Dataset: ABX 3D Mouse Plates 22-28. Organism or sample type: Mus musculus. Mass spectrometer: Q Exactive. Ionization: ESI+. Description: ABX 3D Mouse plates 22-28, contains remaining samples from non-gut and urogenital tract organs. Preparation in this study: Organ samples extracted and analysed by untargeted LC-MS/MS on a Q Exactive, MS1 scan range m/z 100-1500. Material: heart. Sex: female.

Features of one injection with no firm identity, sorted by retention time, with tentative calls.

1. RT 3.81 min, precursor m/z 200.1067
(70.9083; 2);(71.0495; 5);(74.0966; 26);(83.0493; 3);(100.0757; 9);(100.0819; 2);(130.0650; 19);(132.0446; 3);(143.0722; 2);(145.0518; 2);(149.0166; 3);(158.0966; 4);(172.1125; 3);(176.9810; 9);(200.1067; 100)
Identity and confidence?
Composition C13H14NO+; not identified further.
Peak formulas, by exact mass: 71.0495 C4H7O+ | 83.0493 C5H7O+ | 100.0757 C5H10NO+ | 130.0650 C9H8N+ loss of C4H6O | 132.0446 C8H6NO+ loss of C5H8 | 158.0966 C11H12N+ loss of C2H2O | 172.1125 C12H14N+ loss of CO | 200.1067 precursor

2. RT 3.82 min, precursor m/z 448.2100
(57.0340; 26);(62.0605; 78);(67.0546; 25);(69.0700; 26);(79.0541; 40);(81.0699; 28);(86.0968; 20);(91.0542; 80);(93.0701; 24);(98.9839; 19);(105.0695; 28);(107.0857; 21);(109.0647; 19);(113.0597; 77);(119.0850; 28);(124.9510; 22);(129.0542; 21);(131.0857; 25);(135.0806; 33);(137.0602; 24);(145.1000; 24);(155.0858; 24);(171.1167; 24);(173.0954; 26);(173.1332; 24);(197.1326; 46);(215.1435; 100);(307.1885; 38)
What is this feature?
Small ions: 171.1167 C13H15+, 155.0858 C12H11+, 137.0602 C8H9O2+, 135.0806 C9H11O+, 131.0857 C10H11+, 129.0542 C6H9O3+, 119.0850 C9H11+, 113.0597 C6H9O2+, 109.0647 C7H9O+, 107.0857 C8H11+, 105.0695 C8H9+, 93.0701 C7H9+, 91.0542 C7H7+, 86.0968 C5H12N+, 81.0699 C6H9+, 79.0541 C6H7+, 69.0700 C5H9+, 67.0546 C5H7+, 62.0605 C2H8NO+, 57.0340 C3H5O+. Possible markers: 91.0542 (benzyl or tropylium), 86.0968 (leucine or isoleucine immonium). Candidate ion formulas, none certain: C19H34N3O7S+ 0.32.

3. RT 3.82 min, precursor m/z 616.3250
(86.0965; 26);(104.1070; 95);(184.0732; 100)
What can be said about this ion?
Tentatively the lipid LPC 22:6;O3 (C30H50NO10P, [M+H]+).
Peak formulas, by exact mass: 86.0965 C5H12N+ | 104.1070 C5H14NO+ | 184.0732 C5H15NO4P+

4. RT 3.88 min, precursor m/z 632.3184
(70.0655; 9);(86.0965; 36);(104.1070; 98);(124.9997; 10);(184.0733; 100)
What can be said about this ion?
Best ion formula, uncertain: C30H51NO11P+. Another ion of the same compound would help confirm this.
Peak formulas, by exact mass: 70.0655 C4H8N+ | 86.0965 C5H12N+ | 104.1070 C5H14NO+ | 124.9997 C2H6O4P+ | 184.0733 C5H15NO4P+

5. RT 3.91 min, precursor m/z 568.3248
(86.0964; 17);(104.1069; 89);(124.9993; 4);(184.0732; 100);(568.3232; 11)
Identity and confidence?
Tentatively the lipid PC 18:1;O2 (C26H50NO10P, [M+H]+).
Peak formulas, by exact mass: 86.0964 C5H12N+ | 104.1069 C5H14NO+ | 124.9993 C2H6O4P+ | 184.0732 C5H15NO4P+ | 568.3232 precursor

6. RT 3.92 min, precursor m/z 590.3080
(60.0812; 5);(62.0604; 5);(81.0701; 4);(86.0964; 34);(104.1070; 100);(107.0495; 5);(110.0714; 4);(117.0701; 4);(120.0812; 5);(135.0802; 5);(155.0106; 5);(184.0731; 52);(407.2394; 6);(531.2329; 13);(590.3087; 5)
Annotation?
Best ion formula, uncertain: C28H49NO10P+. This scan alone may not settle the call.
Peak formulas, by exact mass: 60.0812 C3H10N+ | 62.0604 C2H8NO+ | 81.0701 C6H9+ | 86.0964 C5H12N+ | 104.1070 C5H14NO+ | 107.0495 C7H7O+ | 117.0701 C9H9+ | 120.0812 C8H10N+ | 135.0802 C9H11O+ | 155.0106 C3H8O5P+ | 184.0731 C5H15NO4P+ | 531.2329 C25H40O10P+ loss of C3H9N | 590.3087 precursor

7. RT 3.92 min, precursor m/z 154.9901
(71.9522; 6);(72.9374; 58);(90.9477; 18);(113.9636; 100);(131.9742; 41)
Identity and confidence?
Likely inorganic or metal-containing ion.

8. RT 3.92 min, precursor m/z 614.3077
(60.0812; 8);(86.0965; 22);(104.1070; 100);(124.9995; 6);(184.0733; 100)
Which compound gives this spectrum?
Best ion formula, uncertain: C30H49NO10P+.
Peak formulas, by exact mass: 60.0812 C3H10N+ | 86.0965 C5H12N+ | 104.1070 C5H14NO+ | 124.9995 C2H6O4P+ | 184.0733 C5H15NO4P+

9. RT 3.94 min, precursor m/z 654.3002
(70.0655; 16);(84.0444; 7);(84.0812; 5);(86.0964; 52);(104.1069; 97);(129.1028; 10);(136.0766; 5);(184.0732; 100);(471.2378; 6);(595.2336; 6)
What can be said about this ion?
Small ions: 104.1069 C5H14NO+, 86.0964 C5H12N+, 84.0812 C5H10N+, 84.0444 C4H6NO+, 70.0655 C4H8N+. Possible markers: 104.1069 (choline), 70.0655 (proline immonium).

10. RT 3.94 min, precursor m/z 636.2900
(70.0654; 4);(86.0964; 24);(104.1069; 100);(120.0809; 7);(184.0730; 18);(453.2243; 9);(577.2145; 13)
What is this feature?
Best ion formula, uncertain: C30H48NNaO10P+. Likely class: Glycerophospholipids. Another ion of the same compound would help confirm this.
Peak formulas, by exact mass: 70.0654 C4H8N+ | 86.0964 C5H12N+ | 104.1069 C5H14NO+ | 120.0809 C8H10N+

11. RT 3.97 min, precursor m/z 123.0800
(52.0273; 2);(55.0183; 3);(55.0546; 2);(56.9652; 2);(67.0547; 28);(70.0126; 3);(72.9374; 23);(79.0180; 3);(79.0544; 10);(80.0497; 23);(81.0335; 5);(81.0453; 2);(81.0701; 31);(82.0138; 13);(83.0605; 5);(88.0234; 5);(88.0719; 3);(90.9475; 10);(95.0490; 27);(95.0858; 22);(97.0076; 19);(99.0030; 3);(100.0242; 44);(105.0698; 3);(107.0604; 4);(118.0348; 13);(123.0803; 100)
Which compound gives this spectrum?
Likely formula C8H10O ([M+H]+, ion C8H11O+).

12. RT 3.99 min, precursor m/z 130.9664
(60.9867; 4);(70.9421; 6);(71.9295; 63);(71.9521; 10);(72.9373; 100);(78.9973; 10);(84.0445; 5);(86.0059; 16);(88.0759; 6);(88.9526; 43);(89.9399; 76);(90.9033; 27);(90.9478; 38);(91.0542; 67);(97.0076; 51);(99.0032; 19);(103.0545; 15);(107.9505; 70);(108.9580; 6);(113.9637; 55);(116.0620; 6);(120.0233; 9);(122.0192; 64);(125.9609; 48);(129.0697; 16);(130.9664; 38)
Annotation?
Reads as iron adduct ion (FeC2H5NO2+).

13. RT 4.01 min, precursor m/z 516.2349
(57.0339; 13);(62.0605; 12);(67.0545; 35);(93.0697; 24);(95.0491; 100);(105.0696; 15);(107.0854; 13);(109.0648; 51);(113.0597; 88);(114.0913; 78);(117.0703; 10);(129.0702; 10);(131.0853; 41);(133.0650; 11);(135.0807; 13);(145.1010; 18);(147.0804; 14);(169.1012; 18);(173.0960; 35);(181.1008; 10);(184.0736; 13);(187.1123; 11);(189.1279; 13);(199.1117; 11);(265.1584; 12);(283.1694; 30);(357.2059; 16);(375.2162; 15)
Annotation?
Losses from the precursor: C2H8NO4P to 375.2162. Candidate ion formulas, none certain: C24H39NO9P+ 0.79; C29H35NNaO6+ 0.08. If C24H39NO9P+: main product ions: 375.2162 C22H31O5+, 357.2059 C22H29O4+, 283.1694 C19H23O2+, 265.1584 C19H21O+, 199.1117 C14H15O+, 189.1279 C13H17O+, 187.1123 C13H15O+, 184.0736 C5H15NO4P+, 181.1008 C14H13+, 173.0960 C12H13O+, 169.1012 C13H13+, 147.0804 C10H11O+, 145.1010 C11H13+, 135.0807 C9H11O+, 133.0650 C9H9O+, 131.0853 C10H11+, 129.0702 C10H9+, 117.0703 C9H9+, 114.0913 C6H12NO+, 113.0597 C6H9O2+, 109.0648 C7H9O+, 107.0854 C8H11+, 105.0696 C8H9+, 95.0491 C6H7O+, 93.0697 C7H9+, 67.0545 C5H7+, 62.0605 C2H8NO+, 57.0339 C3H5O+.

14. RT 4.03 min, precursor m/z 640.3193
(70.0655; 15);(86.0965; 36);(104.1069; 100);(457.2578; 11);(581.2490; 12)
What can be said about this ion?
Tentatively the lipid PC 22:4;O2 (C30H52NO10P, [M+Na]+). This scan alone may not settle the call.
Peak formulas, by exact mass: 70.0655 C4H8N+ | 86.0965 C5H12N+ | 104.1069 C5H14NO+ | 457.2578 C27H37O6+ | 581.2490 C27H43NaO10P+ loss of C3H9N

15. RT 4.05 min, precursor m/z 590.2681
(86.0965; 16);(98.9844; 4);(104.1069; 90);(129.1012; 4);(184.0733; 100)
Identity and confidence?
Small ions: 104.1069 C5H14NO+, 86.0965 C5H12N+. Possible markers: 104.1069 (choline).

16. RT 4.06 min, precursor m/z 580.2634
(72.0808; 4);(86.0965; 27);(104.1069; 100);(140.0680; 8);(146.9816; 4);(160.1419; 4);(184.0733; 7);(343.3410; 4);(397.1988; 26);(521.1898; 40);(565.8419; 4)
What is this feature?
Losses from the precursor: C3H9N to 521.1898. Small ions: 104.1069 C5H14NO+, 86.0965 C5H12N+. Possible markers: 104.1069 (choline). Candidate ion formulas, none certain: C27H44NNaO9P+ 0.32.

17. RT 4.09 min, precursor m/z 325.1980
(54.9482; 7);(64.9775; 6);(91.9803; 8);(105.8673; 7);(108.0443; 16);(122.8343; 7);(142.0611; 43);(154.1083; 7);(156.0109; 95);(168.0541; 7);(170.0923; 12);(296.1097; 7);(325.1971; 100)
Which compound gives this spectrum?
Small ions: 170.0923 C7H12N3O2+, 154.1083 C6H12N5+, 142.0611 C5H8N3O2+, 108.0443 C6H6NO+.

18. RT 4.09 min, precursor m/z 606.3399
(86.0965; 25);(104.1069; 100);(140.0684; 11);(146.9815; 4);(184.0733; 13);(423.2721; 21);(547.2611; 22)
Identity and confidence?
Small ions: 104.1069 C5H14NO+, 86.0965 C5H12N+. Possible markers: 104.1069 (choline).

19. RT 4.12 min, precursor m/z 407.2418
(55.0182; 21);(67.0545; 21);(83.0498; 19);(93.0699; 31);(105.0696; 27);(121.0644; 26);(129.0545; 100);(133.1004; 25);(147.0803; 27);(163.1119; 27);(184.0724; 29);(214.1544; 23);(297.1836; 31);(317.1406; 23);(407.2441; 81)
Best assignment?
Best ion formula, uncertain: C23H35O6+.
Chance of each structure for C23H34O6 [M+H]+: C=C1CC(O)C=CCC(C(O)CO)OC(=O)C=CCC2C=CCC(CC(C)C1)O2 (0.10) | C=C1CCCC2CC=CC(CC=CC(=O)OC(C(O)CO)CC=CC(CO)C1)O2 (0.03) | not listed (0.87)
Peak formulas, by exact mass: 55.0182 C3H3O+ | 67.0545 C5H7+ | 83.0498 C5H7O+ | 93.0699 C7H9+ | 105.0696 C8H9+ | 121.0644 C8H9O+ | 129.0545 C6H9O3+ | 133.1004 C10H13+ | 147.0803 C10H11O+ | 163.1119 C11H15O+ | 184.0724 C9H12O4+• | 297.1836 C20H25O2+ | 407.2441 precursor
